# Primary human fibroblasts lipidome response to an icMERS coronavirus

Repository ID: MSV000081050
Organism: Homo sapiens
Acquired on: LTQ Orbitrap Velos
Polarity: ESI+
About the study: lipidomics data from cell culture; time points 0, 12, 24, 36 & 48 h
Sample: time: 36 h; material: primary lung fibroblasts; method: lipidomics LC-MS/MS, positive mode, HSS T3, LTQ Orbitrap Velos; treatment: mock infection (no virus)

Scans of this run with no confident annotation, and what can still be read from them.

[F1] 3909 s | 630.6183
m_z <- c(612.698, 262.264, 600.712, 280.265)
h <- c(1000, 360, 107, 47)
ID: Ion formula C42H80NO2+; adduct and structure open. This scan alone may not settle the call. Much of the strong signal is not assigned to this ion.

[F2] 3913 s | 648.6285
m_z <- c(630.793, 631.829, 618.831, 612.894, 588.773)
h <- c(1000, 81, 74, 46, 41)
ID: Ion formula C42H82NO3+; adduct and structure open. This scan alone may not settle the call. Much of the strong signal is not assigned to this ion.

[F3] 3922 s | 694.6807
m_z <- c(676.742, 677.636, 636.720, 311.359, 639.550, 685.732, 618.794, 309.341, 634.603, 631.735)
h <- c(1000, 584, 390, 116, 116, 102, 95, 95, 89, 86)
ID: Reads as inorganic or metal-containing ion.

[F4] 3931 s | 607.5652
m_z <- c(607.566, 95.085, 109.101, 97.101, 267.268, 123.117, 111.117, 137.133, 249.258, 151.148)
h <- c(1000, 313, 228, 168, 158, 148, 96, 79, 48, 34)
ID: Ion formula C39H75O4+; adduct and structure open. Likely class: Glycerolipids.
Peak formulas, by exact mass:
m/z 95.085 C7H11+
m/z 97.101 C7H13+
m/z 109.101 C8H13+
m/z 111.117 C8H15+
m/z 123.117 C9H15+
m/z 137.133 C10H17+
m/z 151.148 C11H19+
m/z 249.258 C18H33+
m/z 267.268 C18H35O+
m/z 607.566 C39H75O4+ precursor

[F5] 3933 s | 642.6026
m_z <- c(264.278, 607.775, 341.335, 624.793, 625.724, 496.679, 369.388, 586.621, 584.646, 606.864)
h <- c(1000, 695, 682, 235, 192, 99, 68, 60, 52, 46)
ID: Best ion formula, uncertain: C39H80NO5+. Much of the strong signal is not assigned to this ion.

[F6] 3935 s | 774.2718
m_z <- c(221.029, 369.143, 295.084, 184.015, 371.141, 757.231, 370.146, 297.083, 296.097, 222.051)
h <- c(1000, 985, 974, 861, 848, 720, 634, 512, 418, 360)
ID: Reads as siloxane background ion. This scan alone may not settle the call.

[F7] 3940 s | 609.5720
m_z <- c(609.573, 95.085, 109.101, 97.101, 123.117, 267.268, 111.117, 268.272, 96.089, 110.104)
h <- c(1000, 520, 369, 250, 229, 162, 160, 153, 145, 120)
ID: By mass alone: 123.117 C9H15+, 111.117 C8H15+, 109.101 C8H13+, 97.101 C7H13+, 95.085 C7H11+. Candidate ion formulas, none certain: C41H73N2O+, score 0.12. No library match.

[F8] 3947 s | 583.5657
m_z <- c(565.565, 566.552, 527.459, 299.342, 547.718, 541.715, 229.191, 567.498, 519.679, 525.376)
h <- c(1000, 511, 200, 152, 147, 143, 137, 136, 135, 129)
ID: Best ion formula, uncertain: C37H75O4+. This scan alone may not settle the call.

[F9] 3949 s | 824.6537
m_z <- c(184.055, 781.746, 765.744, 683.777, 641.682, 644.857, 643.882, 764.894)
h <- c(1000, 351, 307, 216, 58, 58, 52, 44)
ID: Best ion formula, uncertain: C48H91NO7P+. This scan alone may not settle the call. Much of the strong signal is not assigned to this ion.

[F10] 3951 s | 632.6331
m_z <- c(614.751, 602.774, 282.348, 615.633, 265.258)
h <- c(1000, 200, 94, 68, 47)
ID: Ion formula C42H82NO2+; adduct and structure open. This scan alone may not settle the call. Much of the strong signal is not assigned to this ion.

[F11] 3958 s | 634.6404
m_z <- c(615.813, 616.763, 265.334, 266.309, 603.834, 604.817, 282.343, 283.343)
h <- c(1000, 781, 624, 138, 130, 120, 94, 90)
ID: Reads as inorganic or metal-containing ion. This scan alone may not settle the call.

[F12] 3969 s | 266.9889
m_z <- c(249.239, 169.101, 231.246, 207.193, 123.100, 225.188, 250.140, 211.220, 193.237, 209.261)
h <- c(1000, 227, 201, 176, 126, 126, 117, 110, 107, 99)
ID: Reads as inorganic or metal-containing ion. This scan alone may not settle the call.

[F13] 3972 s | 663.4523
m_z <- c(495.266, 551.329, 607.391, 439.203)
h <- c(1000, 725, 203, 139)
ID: Likely Tris(2,4-di-tert-butylphenyl)phosphate, CC(C)(C)c1ccc(OP(=O)(Oc2ccc(C(C)(C)C)cc2C(C)(C)C)Oc2ccc(C(C)(C)C)cc2C(C)(C)C)c(C(C)(C)C)c1 (C42H63O4P, [M+H]+). Likely class: Organic phosphoric acids and derivatives.
Peak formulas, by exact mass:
m/z 439.203 C26H32O4P+
m/z 495.266 C30H40O4P+
m/z 551.329 C34H48O4P+
m/z 607.391 C38H56O4P+ loss of C4H8
Possible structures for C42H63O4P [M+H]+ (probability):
Tris(2,4-di-tert-butylphenyl)phosphate, CC(C)(C)c1ccc(OP(=O)(Oc2ccc(C(C)(C)C)cc2C(C)(C)C)Oc2ccc(C(C)(C)C)cc2C(C)(C)C)c(C(C)(C)C)c1 (0.80)
tris(3,5-ditert-butylphenyl) phosphate, CC(C)(C)c1cc(OP(=O)(Oc2cc(C(C)(C)C)cc(C(C)(C)C)c2)Oc2cc(C(C)(C)C)cc(C(C)(C)C)c2)cc(C(C)(C)C)c1 (0.04)
not listed (0.16)

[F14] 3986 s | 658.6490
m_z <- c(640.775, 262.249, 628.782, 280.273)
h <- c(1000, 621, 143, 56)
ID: Best ion formula, uncertain: C44H84NO2+. Much of the strong signal is not assigned to this ion.

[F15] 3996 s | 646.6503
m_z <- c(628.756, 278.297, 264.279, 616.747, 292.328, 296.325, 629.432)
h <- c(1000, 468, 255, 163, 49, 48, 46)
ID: Ion formula C43H84NO2+; adduct and structure open. This scan alone may not settle the call. Much of the strong signal is not assigned to this ion.

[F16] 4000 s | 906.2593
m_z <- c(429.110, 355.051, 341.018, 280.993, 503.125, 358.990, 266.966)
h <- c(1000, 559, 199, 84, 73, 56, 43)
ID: Reads as siloxane background ion. This scan alone may not settle the call.

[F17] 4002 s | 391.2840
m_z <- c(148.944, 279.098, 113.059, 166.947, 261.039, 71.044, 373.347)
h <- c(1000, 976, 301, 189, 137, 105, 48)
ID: Best ion formula, uncertain: C24H39O4+. This scan alone may not settle the call. Much of the strong signal is not assigned to this ion.

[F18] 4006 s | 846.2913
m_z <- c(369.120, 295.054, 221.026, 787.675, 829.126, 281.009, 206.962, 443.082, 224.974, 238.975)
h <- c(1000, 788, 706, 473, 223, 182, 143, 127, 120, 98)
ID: Reads as siloxane background ion. This scan alone may not settle the call.

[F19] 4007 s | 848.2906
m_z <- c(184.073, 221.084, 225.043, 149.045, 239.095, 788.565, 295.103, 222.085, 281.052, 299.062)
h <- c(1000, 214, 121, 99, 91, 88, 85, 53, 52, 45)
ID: Reads as siloxane background ion.

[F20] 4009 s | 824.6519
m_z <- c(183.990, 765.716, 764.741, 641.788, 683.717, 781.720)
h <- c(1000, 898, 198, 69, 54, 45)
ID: Best ion formula, uncertain: C48H91NO7P+. This scan alone may not settle the call. Much of the strong signal is not assigned to this ion.

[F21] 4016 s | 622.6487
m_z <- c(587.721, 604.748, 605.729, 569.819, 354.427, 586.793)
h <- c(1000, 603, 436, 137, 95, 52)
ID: Reads as inorganic or metal-containing ion.

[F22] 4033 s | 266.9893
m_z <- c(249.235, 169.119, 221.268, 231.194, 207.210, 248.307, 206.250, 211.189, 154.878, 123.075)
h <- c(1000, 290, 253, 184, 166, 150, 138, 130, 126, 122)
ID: Reads as inorganic or metal-containing ion. This scan alone may not settle the call.

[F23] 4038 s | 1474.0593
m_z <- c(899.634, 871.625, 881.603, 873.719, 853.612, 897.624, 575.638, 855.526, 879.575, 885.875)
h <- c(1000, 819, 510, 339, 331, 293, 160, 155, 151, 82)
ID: Best ion formula, uncertain: C81H152NO17P2+. The selected precursor is its M+1 isotope peak.

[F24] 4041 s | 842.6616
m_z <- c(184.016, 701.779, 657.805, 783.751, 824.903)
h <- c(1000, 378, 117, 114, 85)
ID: Likely the lipid PC 40:2 (C48H92NO8P, [M+H]+). This scan alone may not settle the call.
Peak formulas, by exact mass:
m/z 184.016 C7H7NO3P+

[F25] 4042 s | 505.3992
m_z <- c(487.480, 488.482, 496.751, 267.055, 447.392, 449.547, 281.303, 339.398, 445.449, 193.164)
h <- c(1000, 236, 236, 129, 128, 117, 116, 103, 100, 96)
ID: Best ion formula, uncertain: C30H53N2O4+. This scan alone may not settle the call.

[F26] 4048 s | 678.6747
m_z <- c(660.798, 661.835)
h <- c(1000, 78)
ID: Best ion formula, uncertain: C44H88NO3+. Much of the strong signal is not assigned to this ion.

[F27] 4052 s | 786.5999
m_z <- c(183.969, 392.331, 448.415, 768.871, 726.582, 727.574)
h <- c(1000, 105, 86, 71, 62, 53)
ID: Best ion formula, uncertain: C44H85NO8P+. Much of the strong signal is not assigned to this ion.

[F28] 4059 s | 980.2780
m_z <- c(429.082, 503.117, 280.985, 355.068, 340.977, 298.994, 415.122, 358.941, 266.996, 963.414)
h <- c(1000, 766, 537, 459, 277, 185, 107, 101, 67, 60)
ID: Reads as siloxane background ion. This scan alone may not settle the call.

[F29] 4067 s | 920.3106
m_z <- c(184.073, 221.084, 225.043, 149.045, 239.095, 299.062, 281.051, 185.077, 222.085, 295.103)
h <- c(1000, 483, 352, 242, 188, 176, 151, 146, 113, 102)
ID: By mass alone: 149.045 C5H9O5+. Formula: undetermined. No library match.

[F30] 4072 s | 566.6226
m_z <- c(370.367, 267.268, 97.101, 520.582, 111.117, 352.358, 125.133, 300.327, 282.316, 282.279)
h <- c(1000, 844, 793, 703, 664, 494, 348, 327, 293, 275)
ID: Precursor loses C2H6O to 520.582. By mass alone: 125.133 C9H17+, 111.117 C8H15+, 97.101 C7H13+. Formula: undetermined. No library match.

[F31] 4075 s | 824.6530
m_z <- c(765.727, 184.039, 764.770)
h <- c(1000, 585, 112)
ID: Best ion formula, uncertain: C48H91NO7P+. This scan alone may not settle the call. Much of the strong signal is not assigned to this ion.

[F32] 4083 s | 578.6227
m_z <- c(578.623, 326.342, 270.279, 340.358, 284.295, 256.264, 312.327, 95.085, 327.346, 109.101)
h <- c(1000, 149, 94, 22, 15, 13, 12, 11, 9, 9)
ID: Tentatively N-octadecylhenicosanamide, CCCCCCCCCCCCCCCCCCCCC(=O)NCCCCCCCCCCCCCCCCCC or a related isomer (C39H79NO, [M+H]+). Likely class: Fatty Acyls.
Peak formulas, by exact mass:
m/z 95.085 C7H11+
m/z 109.101 C8H13+
m/z 256.264 C16H34NO+
m/z 270.279 C17H36NO+
m/z 284.295 C18H38NO+
m/z 312.327 C20H42NO+
m/z 326.342 C21H44NO+
m/z 340.358 C22H46NO+
m/z 578.623 C39H80NO+ precursor
Possible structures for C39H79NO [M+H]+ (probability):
N-octadecylhenicosanamide, CCCCCCCCCCCCCCCCCCCCC(=O)NCCCCCCCCCCCCCCCCCC (0.24)
CCCCCCCCCCCCCCCCCCCCCC(=O)NCCCCCCCCCCCCCCCCC (in silico) (0.03)
CCCCCCCCCCCCCCCCCCCCCCNC(=O)CCCCCCCCCCCCCCCC (in silico) (0.03)
not listed (0.70)

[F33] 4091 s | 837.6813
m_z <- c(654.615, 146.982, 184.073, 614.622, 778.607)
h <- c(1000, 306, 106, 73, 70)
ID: Likely the lipid SM 42:1;O2 (C47H95N2O6P, [M+Na]+).
Peak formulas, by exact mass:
m/z 146.982 C2H5NaO4P+
m/z 654.615 C42H81NNaO2+
m/z 778.607 C44H86NNaO6P+ loss of C3H9N

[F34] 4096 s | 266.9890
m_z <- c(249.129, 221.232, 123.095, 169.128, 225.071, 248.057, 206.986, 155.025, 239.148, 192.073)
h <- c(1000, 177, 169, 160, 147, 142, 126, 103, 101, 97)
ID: Reads as inorganic or metal-containing ion. This scan alone may not settle the call.
